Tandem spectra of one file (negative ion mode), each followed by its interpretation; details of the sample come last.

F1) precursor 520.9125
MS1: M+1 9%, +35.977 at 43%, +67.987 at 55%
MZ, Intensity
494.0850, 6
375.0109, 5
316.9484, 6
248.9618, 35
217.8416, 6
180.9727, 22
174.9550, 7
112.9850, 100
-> Reads as inorganic or metal-containing ion. RT 15.8 min. Collision energy 25.

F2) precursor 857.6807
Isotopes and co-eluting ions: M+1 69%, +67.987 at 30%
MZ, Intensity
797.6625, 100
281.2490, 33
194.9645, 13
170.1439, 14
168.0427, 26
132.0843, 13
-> Best ion formula, uncertain: C48H94N2O8P-. RT 15.8 min. Collision energy 25.

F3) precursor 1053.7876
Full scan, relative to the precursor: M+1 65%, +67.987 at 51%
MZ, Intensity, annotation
305.6703, 4, 
194.1848, 5, 
121.8910, 4, 
112.9850, 100, C2H2NaO4-
-> Best ion formula, uncertain: C57H111N2NaO11P-. This ion alone may not settle the call. RT 15.6 min. Collision energy 25.

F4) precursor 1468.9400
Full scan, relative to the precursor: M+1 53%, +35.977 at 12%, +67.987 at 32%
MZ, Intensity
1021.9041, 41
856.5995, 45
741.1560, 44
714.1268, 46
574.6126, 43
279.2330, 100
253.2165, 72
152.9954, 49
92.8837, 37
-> Best ion formula, uncertain: C83H137O17P2-. What was isolated is the M+1 isotope of that ion. RT 15.6 min. Collision energy 25.

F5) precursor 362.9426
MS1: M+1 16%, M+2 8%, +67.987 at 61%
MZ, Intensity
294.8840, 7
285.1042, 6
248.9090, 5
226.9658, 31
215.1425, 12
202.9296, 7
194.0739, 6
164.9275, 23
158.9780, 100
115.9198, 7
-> Reads as inorganic or metal-containing ion. RT 15.8 min. Collision energy 25.

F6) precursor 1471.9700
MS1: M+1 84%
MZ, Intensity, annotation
1471.9586, 15, C83H141O17P2- precursor
717.4594, 10, 
697.4911, 12, 
433.2374, 13, C21H38O7P-
415.2263, 25, C21H36O6P-
407.2207, 10, C19H36O7P-
389.2108, 22, C19H34O6P-
327.2331, 14, C22H31O2-
301.9477, 11, 
281.2491, 46, C18H33O2-
279.2344, 100, C18H31O2-
253.2180, 83, C16H29O2-
152.9956, 81, C3H6O5P-
78.9581, 46, 
-> Ion C83H141O17P2-, likely [M-H]- of C83H142O17P2; structure open. RT 15.8 min. Collision energy 25.

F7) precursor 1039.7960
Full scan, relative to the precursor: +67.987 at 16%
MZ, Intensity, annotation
1039.8048, 27, C60H112O11P- precursor
944.7507, 5, 
933.6067, 5, 
637.8032, 5, 
435.2595, 4, 
390.9605, 5, 
283.2649, 18, C18H35O2-
281.2495, 100, C18H33O2-
147.9689, 5, 
-> [M-H]- of C60H113O11P; a weak lead is CCCCCCCCC=CCCCCCCCCCC(=O)OC(COC(=O)CCCCCCCC=CCCCCCCCC)COP(=O)(O)OCC(CO)OC(=O)CCCCCCCCCCCCCCC or something close to it. Likely class: Glycerophospholipids. A better scan would help confirm this. RT 15.8 min. Collision energy 25.
Candidates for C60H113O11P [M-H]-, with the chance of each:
  CCCCCCCCC=CCCCCCCCC(=O)OC(CO)COP(=O)(O)OCC(COC(=O)CCCCCCCCCCCCCCCCC)OC(=O)CCCCCCCC=CCCCCCCCC (0.26)
  CCCCCCCCC=CCCCCCCCCCC(=O)OCC(COP(=O)(O)OCC(CO)OC(=O)CCCCCCCCCCCCCCC)OC(=O)CCCCCCCC=CCCCCCCCC (0.07)
  CCCCCCCCC=CCCCCCCCCCC(=O)OC(COC(=O)CCCCCCCC=CCCCCCCCC)COP(=O)(O)OCC(CO)OC(=O)CCCCCCCCCCCCCCC (0.06)
  none of these (0.61)

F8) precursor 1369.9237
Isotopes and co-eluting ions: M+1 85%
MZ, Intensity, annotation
1369.9191, 12, C75H135O17P2- precursor
669.4527, 18, 
643.4365, 16, 
433.2380, 5, C21H38O7P-
415.2271, 13, C21H36O6P-
407.2221, 11, C19H36O7P-
389.2115, 30, C19H34O6P-
279.2340, 39, C18H31O2-
253.2181, 100, C16H29O2-
152.9956, 41, C3H6O5P-
96.9689, 4, 
78.9582, 25, 
-> Ion C75H135O17P2-, likely [M-H]- of C75H136O17P2; structure open. RT 15.5 min. Collision energy 25.

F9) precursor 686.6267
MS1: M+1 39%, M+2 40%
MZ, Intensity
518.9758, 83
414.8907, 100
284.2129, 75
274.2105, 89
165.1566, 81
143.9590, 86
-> Best ion formula, uncertain: C42H85ClNO3-. This ion alone may not settle the call. Some main peaks are unassigned, so the spectrum may be mixed. RT 15.7 min. Collision energy 25.

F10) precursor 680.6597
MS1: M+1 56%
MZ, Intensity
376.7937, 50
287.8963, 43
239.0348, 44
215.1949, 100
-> Best ion formula, uncertain: C43H86NO4-. A better scan would help confirm this. Some main peaks are unassigned, so the spectrum may be mixed. RT 15.8 min. Collision energy 25.

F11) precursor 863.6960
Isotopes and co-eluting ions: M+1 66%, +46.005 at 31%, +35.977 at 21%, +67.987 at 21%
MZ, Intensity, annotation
863.6967, 100, C59H91O4- precursor
848.6725, 52, C58H88O4-•
833.6484, 36, C57H85O4- (loss of C2H6)
617.8111, 2, 
410.2693, 1, 
303.1605, 5, C18H23O4-
235.0982, 44, C13H15O4-
220.0744, 20, C12H12O4-•
181.0502, 6, 
180.0441, 2, 
167.0345, 6, 
166.0271, 3, 
128.0792, 2, 
127.9864, 1, 
-> Tentatively Ubiquinol, COc1c(O)c(C)c(CC=C(C)CCC=C(C)CCC=C(C)CCC=C(C)CCC=C(C)CCC=C(C)CCC=C(C)CCC=C(C)CCC=C(C)CCC=C(C)C)c(O)c1OC (C59H92O4, [M-H]-). RT 15.9 min. Collision energy 25.
Candidates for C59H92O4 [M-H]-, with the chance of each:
  Ubiquinol, COc1c(O)c(C)c(CC=C(C)CCC=C(C)CCC=C(C)CCC=C(C)CCC=C(C)CCC=C(C)CCC=C(C)CCC=C(C)CCC=C(C)CCC=C(C)C)c(O)c1OC (0.58)
  COc1c(O)c(C)c2c(c1OC)OC(C)(CCC=C(C)CCC=C(C)CCC=C(C)CCC=C(C)CCC=C(C)CCC=C(C)CCC=C(C)CCC=C(C)CCC=C(C)C)CC2 (0.12)
  none of these (0.30)

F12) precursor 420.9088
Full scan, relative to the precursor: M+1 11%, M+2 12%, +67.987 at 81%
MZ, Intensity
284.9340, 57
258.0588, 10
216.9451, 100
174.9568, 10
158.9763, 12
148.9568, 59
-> Reads as inorganic or metal-containing ion. RT 15.8 min. Collision energy 25.

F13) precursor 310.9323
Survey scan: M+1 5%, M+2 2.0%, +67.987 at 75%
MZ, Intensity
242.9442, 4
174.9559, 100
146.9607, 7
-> Reads as inorganic or metal-containing ion. RT 15.8 min. Collision energy 25.

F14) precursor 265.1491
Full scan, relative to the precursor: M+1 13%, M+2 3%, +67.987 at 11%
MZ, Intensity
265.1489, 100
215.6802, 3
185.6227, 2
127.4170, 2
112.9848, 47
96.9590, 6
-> Best ion formula, uncertain: C12H25O4S-. RT 15.8 min. Collision energy 25.

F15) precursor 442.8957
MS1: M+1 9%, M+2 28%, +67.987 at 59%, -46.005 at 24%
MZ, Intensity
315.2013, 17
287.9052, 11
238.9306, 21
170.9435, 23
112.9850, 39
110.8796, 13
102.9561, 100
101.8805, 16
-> Reads as inorganic or metal-containing ion. RT 15.7 min. Collision energy 25.

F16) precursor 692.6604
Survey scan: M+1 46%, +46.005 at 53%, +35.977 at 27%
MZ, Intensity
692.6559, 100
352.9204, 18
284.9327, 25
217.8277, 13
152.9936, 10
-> Reads as inorganic or metal-containing ion. RT 15.6 min. Collision energy 25.

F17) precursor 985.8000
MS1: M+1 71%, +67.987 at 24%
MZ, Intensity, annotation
925.7781, 100, C54H106N2O7P- (loss of C2H4O2)
917.2241, 2, 
687.5454, 5, 
669.5360, 73, C38H74N2O5P-
641.5004, 10, 
576.5973, 3, 
293.2006, 2, 
283.2649, 6, C18H35O2-
255.2336, 62, C16H31O2-
216.0823, 3, 
215.1638, 2, 
168.0426, 32, C8H8O4-•
112.9851, 3, 
78.9581, 12, 
-> Ion C56H110N2O9P-, likely [M+HCOO]- of C55H109N2O7P; structure open. Likely class: Sphingolipids. RT 15.6 min. Collision energy 25.
Candidates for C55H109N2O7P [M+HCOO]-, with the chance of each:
  CCCCCCCCCCCC=CC(OC(=O)CCCCCCCCCCCCCCC)C(COP(=O)([O-])OCC[N+](C)(C)C)NC(=O)CCCCCCCCCCCCCCCCC (0.09)
  CCCCCCCCCCCCCC=CC(OC(=O)CCCCCCCCCCCCCCC)C(COP(=O)([O-])OCC[N+](C)(C)C)NC(=O)CCCCCCCCCCCCCCC (0.09)
  none of these (0.82)

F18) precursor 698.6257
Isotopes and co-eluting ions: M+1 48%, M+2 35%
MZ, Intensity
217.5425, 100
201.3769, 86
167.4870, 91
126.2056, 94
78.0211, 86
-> Best ion formula, uncertain: C43H85ClNO3-. This ion alone may not settle the call. Some main peaks are unassigned, so the spectrum may be mixed. RT 15.6 min. Collision energy 25.

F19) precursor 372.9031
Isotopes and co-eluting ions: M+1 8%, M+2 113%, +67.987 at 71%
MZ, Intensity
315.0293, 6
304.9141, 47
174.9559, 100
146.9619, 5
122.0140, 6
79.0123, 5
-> Reads as inorganic or metal-containing ion. RT 15.6 min. Collision energy 25.

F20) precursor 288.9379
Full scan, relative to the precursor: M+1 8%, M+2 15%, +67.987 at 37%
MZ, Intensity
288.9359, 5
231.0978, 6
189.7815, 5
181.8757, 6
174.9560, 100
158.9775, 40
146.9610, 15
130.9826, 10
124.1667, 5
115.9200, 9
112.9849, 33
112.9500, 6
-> Reads as inorganic or metal-containing ion. RT 15.8 min. Collision energy 25.

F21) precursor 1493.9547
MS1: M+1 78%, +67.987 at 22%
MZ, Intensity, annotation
1493.9351, 60, C83H140NaO17P2- precursor
986.6180, 28, 
728.9543, 27, 
281.2482, 59, 
279.2332, 98, C18H31O2-
253.2179, 100, C16H29O2-
152.9953, 73, 
149.8694, 25, 
-> A weak lead: CL 74:10, C83H142O17P2, [M+Na-2H]-. This ion alone may not settle the call. RT 15.8 min. Collision energy 25.

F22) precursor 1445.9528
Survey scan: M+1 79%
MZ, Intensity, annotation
1445.9443, 16, C81H139O17P2- precursor
717.4525, 10, 
671.4742, 11, 
463.2257, 6, 
417.2424, 7, C21H38O6P-
415.2287, 8, C28H31O3-
407.2208, 12, C19H36O7P-
389.2117, 36, C19H34O6P-
281.2488, 32, C18H33O2-
279.2349, 29, C18H31O2-
254.2215, 7, 
253.2181, 100, C16H29O2-
152.9955, 54, C3H6O5P-
78.9583, 32, 
-> A weak lead: CL 72:9, C81H140O17P2, [M-H]-. RT 15.7 min. Collision energy 25.

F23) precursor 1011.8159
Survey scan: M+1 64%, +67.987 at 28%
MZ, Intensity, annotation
951.7932, 100, C56H108N2O7P- (loss of C2H4O2)
697.5702, 3, 
695.5529, 3, 
687.5467, 2, 
669.5363, 55, C38H74N2O5P-
667.5225, 33, C38H72N2O5P-
283.2649, 26, C18H35O2-
281.2820, 3, 
281.2495, 47, C18H33O2-
215.9969, 4, 
168.0428, 35, C4H11NO4P-
122.9848, 2, 
112.9848, 4, 
78.9582, 11, 
-> Best ion formula, uncertain: C58H112N2O9P-. RT 15.7 min. Collision energy 25.
Candidates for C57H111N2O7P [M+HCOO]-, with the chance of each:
  CCCCCCC=CCCCCCCCCCC(=O)OC(C=CCCCCCCCCCCCCC)C(COP(=O)([O-])OCC[N+](C)(C)C)NC(=O)CCCCCCCCCCCCCCC (0.16)
  CCCCCCC=CCCCCCCCCCC(=O)OC(C=CCCCCCCCCCCC)C(COP(=O)([O-])OCC[N+](C)(C)C)NC(=O)CCCCCCCCCCCCCCCCC (0.08)
  none of these (0.76)

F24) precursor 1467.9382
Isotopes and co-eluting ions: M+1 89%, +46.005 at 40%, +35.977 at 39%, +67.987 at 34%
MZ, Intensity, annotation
1467.9304, 35, C83H137O17P2- precursor
551.0243, 14, 
448.7324, 14, 
389.2117, 25, C19H34O6P-
343.0391, 14, C17H12O6P-
341.7526, 14, 
281.2499, 44, C18H33O2-
279.2364, 21, 
253.2187, 100, C16H29O2-
193.2136, 14, 
152.9955, 22, C3H6O5P-
104.9293, 13, 
-> A weak lead: CL 74:12, C83H138O17P2, [M-H]-. RT 15.7 min. Collision energy 25.

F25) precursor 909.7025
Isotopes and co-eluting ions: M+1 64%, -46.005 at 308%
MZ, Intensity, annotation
863.6967, 100, C59H91O4- (loss of CH2O2)
848.6779, 32, 
343.8682, 17, 
301.9486, 16, 
235.0980, 25, C13H15O4-
102.9284, 15, 
-> Best ion formula, uncertain: C60H93O6-. A better scan would help confirm this. RT 15.8 min. Collision energy 25.

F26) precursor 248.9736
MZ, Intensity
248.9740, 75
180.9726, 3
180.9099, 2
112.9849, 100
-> Reads as inorganic or metal-containing ion. A better scan would help confirm this. The spectrum may be mixed. RT 15.8 min. Collision energy 25.

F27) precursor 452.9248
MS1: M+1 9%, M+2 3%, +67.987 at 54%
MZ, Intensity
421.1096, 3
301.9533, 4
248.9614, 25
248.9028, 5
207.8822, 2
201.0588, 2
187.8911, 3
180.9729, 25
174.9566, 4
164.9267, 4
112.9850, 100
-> Reads as inorganic or metal-containing ion. RT 15.8 min. Collision energy 25.

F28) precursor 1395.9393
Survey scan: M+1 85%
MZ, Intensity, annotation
1395.9354, 13, C77H137O17P2- precursor
695.4681, 9, 
669.4531, 19, 
643.4346, 11, 
433.2351, 7, 
415.2269, 23, C21H36O6P-
407.2225, 10, C19H36O7P-
389.2112, 28, C19H34O6P-
281.2498, 7, C18H33O2-
279.2339, 70, C18H31O2-
277.2183, 9, C18H29O2-
253.2180, 100, C16H29O2-
152.9955, 56, C3H6O5P-
78.9582, 31, 
-> Best ion formula, uncertain: C77H137O17P2-. RT 15.7 min. Collision energy 25.

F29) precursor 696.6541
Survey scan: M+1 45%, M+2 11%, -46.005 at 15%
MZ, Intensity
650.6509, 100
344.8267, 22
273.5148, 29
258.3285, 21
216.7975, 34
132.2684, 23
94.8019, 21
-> The ion is C43H86NO5-. Some main peaks are unassigned, so the spectrum may be mixed. RT 15.7 min. Collision energy 25.

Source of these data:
Sample origin: Homo sapiens
MS platform: ABI Sciex 6600 TripleTOF
Strain: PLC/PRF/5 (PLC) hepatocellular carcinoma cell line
Material: Cultured cells
Genotype: wild type
Sample: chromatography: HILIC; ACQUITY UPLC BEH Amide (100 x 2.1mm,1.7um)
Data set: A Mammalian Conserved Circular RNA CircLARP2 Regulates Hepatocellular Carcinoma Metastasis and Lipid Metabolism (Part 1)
